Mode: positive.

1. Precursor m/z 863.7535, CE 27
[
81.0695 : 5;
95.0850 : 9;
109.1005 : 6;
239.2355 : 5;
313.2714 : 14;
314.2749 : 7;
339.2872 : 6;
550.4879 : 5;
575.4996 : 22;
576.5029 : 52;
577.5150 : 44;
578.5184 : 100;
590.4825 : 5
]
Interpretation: Composition C53H100NO7+; not identified further. What was isolated is the M+1 isotope of that ion. It comes off at 14.3 min.

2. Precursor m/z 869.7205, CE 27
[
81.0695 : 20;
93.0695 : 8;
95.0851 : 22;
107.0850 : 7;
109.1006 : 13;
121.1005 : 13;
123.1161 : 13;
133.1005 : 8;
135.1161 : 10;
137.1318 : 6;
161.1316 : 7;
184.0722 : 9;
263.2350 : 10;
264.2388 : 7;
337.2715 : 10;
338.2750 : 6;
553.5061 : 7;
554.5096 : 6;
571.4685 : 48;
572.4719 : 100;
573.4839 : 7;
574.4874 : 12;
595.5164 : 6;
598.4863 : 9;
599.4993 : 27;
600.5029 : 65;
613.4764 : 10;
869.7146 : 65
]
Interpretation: Tentative composition C53H98NaO7+. The spectrum may be mixed. It comes off at 14.2 min.
Annotated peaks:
m/z 81.0695 C6H9+
m/z 93.0695 C7H9+
m/z 95.0851 C7H11+
m/z 107.0850 C8H11+
m/z 109.1006 C8H13+
m/z 121.1005 C9H13+
m/z 123.1161 C9H15+
m/z 133.1005 C10H13+
m/z 135.1161 C10H15+
m/z 137.1318 C10H17+
m/z 161.1316 C12H17+
m/z 263.2350 C18H31O+
m/z 613.4764 C37H66NaO5+
m/z 869.7146 C53H98NaO7+ precursor

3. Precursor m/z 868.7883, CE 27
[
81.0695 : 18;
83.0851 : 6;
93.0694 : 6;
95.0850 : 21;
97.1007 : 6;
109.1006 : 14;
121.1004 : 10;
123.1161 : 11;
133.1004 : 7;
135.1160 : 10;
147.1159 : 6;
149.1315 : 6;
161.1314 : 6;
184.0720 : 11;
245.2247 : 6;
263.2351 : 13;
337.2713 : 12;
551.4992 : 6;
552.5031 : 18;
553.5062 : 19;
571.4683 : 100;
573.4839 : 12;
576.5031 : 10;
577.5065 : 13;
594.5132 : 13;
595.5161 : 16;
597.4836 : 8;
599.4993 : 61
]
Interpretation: Tentative composition C53H104NO7+. What was isolated is the M+2 isotope of that ion. The spectrum may be mixed. It comes off at 14.3 min.

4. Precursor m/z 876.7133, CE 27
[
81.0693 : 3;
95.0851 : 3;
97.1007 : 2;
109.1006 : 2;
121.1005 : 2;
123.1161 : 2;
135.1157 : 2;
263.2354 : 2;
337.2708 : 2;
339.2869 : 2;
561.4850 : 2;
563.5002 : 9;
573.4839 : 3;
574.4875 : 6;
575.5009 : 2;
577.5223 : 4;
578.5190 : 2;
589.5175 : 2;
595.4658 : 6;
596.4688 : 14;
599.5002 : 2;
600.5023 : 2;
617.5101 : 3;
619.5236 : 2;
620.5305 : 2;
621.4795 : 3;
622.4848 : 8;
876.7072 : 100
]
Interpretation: Composition C55H96NaO6+; not identified further. What was isolated is the M+1 isotope of that ion. (p = 0.96). It comes off at 14.3 min.

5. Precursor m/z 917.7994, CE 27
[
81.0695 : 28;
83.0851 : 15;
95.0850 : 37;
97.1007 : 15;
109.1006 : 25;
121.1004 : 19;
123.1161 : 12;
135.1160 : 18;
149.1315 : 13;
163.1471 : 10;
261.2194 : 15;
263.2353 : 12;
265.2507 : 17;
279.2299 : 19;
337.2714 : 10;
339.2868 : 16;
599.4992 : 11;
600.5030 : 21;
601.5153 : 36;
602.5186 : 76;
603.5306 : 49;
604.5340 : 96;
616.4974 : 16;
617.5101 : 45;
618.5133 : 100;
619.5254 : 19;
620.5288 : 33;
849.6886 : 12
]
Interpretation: Composition C57H106NO7+; not identified further. What was isolated is the M+1 isotope of that ion. (p = 0.96). It comes off at 14.3 min.

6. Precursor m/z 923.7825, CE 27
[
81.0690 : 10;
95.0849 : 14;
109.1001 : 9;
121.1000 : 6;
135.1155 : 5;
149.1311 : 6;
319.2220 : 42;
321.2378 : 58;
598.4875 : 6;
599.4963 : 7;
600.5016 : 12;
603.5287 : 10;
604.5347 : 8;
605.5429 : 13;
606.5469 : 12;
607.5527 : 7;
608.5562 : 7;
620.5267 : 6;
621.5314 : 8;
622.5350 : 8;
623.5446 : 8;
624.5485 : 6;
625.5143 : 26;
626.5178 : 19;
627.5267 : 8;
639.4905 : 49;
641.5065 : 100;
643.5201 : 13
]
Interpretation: Tentative composition C59H104NO6+. What was isolated is the M+1 isotope of that ion. It comes off at 14.4 min.

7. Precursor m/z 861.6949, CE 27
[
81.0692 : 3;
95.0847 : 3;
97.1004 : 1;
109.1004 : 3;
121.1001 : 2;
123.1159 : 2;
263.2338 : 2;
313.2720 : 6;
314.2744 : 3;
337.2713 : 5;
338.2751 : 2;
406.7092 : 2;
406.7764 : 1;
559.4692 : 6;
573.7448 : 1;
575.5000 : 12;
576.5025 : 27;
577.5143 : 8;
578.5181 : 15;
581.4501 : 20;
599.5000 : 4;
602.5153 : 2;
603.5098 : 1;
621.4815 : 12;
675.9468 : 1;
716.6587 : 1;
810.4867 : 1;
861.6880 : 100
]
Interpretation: Tentative composition C54H94NaO6+. It comes off at 14.3 min.
Annotated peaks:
m/z 81.0692 C6H9+
m/z 95.0847 C7H11+
m/z 97.1004 C7H13+
m/z 109.1004 C8H13+
m/z 121.1001 C9H13+
m/z 123.1159 C9H15+
m/z 263.2338 C16H32NaO+
m/z 313.2720 C19H37O3+
m/z 861.6880 C54H94NaO6+ precursor

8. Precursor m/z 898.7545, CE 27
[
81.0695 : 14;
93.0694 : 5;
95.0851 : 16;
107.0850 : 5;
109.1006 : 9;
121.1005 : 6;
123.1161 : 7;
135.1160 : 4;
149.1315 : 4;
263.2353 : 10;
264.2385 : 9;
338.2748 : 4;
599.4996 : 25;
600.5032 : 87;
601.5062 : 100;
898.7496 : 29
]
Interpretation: Composition C55H102NaO7+; not identified further. Likely class: Glycerolipids. What was isolated is the M+1 isotope of that ion. (p = 0.97) The spectrum may be mixed. It comes off at 14.3 min.

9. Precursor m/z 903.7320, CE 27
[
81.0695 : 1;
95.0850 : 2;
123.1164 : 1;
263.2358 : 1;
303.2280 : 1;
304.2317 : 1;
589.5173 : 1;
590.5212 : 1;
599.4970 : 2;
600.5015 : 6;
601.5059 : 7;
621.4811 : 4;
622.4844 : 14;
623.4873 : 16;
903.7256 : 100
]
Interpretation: Tentative composition C57H98NaO6+. What was isolated is the M+2 isotope of that ion. It comes off at 14.4 min.

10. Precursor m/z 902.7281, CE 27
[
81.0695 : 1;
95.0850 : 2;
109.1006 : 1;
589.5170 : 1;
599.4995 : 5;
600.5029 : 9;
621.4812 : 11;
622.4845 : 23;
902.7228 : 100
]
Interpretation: Composition C57H98NaO6+; not identified further. What was isolated is the M+1 isotope of that ion. (p = 0.92). It comes off at 14.3 min.

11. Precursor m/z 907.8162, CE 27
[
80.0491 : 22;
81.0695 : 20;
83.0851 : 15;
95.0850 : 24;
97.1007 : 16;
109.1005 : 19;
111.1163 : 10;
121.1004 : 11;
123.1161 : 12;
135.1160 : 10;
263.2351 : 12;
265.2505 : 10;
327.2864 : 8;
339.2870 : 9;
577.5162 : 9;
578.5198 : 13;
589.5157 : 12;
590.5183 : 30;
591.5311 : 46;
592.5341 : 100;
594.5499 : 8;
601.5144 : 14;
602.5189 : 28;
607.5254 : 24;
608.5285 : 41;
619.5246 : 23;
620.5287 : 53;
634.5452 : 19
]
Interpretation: Composition C56H108NO7+; not identified further. What was isolated is the M+1 isotope of that ion. It comes off at 14.4 min.

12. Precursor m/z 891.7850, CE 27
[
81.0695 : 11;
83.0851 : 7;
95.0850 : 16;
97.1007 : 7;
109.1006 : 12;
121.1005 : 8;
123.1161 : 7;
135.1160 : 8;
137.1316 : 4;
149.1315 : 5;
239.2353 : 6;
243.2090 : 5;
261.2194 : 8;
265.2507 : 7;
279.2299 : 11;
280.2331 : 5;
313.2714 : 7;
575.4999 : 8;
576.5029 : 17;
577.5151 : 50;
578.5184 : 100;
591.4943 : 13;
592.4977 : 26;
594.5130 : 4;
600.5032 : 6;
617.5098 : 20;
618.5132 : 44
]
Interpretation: Composition C55H104NO7+; not identified further. What was isolated is the M+1 isotope of that ion. It comes off at 14.4 min.

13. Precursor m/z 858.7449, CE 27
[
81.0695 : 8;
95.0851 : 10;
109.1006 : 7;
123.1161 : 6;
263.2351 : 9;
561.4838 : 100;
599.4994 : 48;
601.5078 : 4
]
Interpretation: Tentative composition C54H98NO6+. It comes off at 14.4 min.

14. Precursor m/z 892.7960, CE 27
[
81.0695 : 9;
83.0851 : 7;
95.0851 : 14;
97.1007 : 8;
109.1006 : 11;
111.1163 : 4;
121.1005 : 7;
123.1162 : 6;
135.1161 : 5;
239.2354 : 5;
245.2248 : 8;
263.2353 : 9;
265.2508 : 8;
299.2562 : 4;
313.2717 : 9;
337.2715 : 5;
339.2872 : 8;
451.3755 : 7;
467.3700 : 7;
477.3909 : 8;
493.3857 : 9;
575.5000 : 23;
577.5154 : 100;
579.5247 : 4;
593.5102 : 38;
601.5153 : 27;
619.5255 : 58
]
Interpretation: Likely formula C55H102O7 ([M+NH4]+, ion C55H106NO7+). Likely class: Glycerolipids. (p = 0.97). It comes off at 14.2 min.
Annotated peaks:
m/z 81.0695 C6H9+
m/z 83.0851 C6H11+
m/z 95.0851 C7H11+
m/z 97.1007 C7H13+
m/z 109.1006 C8H13+
m/z 111.1163 C8H15+
m/z 121.1005 C9H13+
m/z 123.1162 C9H15+
m/z 135.1161 C10H15+
m/z 239.2354 C16H31O+
m/z 245.2248 C18H29+
m/z 263.2353 C18H31O+
m/z 265.2508 C18H33O+
m/z 299.2562 C18H35O3+
m/z 313.2717 C19H37O3+
m/z 337.2715 C21H37O3+
m/z 339.2872 C21H39O3+
m/z 451.3755 C28H51O4+
m/z 467.3700 C28H51O5+
m/z 477.3909 C30H53O4+
m/z 493.3857 C30H53O5+
m/z 575.5000 C37H67O4+
m/z 577.5154 C37H69O4+
m/z 593.5102 C37H69O5+
m/z 619.5255 C39H71O5+

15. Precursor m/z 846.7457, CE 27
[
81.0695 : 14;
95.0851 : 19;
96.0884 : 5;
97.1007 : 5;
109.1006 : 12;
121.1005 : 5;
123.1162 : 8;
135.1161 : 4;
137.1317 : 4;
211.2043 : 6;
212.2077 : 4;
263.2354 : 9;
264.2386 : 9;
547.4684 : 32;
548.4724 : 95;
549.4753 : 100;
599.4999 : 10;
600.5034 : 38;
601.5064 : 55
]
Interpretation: Composition C53H98NO6+; not identified further. Likely class: Glycerolipids. What was isolated is the M+2 isotope of that ion. (p = 0.95). It comes off at 14.3 min.

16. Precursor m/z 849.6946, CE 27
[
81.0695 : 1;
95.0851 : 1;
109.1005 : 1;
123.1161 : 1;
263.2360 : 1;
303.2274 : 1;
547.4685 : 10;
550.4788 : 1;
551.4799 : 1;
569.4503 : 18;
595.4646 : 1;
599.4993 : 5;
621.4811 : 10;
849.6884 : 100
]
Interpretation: Tentative composition C53H94NaO6+. It comes off at 14.3 min.
Annotated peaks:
m/z 81.0695 C6H9+
m/z 95.0851 C7H11+
m/z 109.1005 C8H13+
m/z 123.1161 C9H15+
m/z 263.2360 C18H31O+
m/z 303.2274 C18H32NaO2+
m/z 595.4646 C37H64NaO4+
m/z 621.4811 C39H66NaO4+
m/z 849.6884 C53H94NaO6+ precursor

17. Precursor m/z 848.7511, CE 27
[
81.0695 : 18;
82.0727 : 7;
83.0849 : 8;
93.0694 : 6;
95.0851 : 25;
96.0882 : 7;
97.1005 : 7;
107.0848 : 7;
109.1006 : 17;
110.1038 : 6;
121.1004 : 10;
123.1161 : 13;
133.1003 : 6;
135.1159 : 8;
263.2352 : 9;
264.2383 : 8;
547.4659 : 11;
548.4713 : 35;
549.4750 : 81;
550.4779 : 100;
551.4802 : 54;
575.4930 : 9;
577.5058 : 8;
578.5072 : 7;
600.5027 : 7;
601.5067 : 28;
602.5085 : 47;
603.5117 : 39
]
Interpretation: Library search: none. No formula scored well. Low-mass fragments fit 135.1159 C10H15+, 133.1003 C10H13+, 123.1161 C9H15+, 121.1004 C9H13+, 109.1006 C8H13+, 107.0848 C8H11+, 97.1005 C7H13+, 95.0851 C7H11+, 93.0694 C7H9+, 83.0849 C6H11+, 81.0695 C6H9+. It comes off at 14.3 min.

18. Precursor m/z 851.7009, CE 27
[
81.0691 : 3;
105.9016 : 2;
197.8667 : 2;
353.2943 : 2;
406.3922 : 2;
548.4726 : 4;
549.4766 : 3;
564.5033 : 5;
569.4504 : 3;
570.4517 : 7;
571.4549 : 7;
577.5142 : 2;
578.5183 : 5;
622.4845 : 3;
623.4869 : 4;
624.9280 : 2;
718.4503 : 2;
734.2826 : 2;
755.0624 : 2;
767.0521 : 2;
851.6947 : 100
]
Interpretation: Tentative composition C53H94NaO6+. What was isolated is the M+2 isotope of that ion. It comes off at 14.3 min.

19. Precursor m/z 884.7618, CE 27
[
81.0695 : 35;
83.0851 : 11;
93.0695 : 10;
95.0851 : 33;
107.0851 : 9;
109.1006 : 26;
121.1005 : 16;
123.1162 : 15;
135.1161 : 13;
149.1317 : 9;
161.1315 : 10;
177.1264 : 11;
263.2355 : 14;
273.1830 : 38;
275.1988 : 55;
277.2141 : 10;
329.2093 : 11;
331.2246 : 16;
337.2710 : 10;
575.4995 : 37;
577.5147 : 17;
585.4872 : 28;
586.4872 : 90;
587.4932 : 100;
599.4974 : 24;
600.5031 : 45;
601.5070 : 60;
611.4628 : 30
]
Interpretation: Composition C56H100NO6+; not identified further. Likely class: Glycerolipids. What was isolated is the M+2 isotope of that ion. (p = 0.93). It comes off at 14.2 min.

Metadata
Source: Helicoverpa armigera
MS platform: Thermo Fusion Tribrid Orbitrap
Treatment: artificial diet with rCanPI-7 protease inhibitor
Material: whole larvae
Method: positive mode
Medium: artificial diet
Time: late response (48 h)
This injection: sample source: Late
Study: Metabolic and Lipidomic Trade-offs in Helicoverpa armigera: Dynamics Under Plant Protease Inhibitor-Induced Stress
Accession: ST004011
